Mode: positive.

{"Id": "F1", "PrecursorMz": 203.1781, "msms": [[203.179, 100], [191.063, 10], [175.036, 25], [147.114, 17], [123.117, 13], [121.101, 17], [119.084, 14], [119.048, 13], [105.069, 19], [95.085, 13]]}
Composition C15H23+; not identified further. It comes off at 144 s.

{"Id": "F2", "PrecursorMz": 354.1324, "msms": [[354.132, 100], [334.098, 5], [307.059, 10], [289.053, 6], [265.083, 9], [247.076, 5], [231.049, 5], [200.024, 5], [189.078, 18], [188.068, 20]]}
Composition C20H20NO5+; not identified further. It comes off at 155 s.

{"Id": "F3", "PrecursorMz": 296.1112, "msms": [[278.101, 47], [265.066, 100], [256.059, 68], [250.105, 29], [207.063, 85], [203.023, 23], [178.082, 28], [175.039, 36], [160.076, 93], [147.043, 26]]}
Likely formula C14H17NO6 ([M+H]+, ion C14H18NO6+). It comes off at 165 s.

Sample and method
Sample origin: Citrus sinensis
Instrument: maXis 4G
Preparation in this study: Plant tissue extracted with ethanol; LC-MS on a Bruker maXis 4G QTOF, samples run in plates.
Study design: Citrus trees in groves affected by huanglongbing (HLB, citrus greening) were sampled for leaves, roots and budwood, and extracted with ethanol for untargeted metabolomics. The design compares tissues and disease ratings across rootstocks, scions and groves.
Sample: strain: Temple; genotype: rootstock: Cleopatra Mandarin; material: Roots; hlb disease rating: 3
Dataset: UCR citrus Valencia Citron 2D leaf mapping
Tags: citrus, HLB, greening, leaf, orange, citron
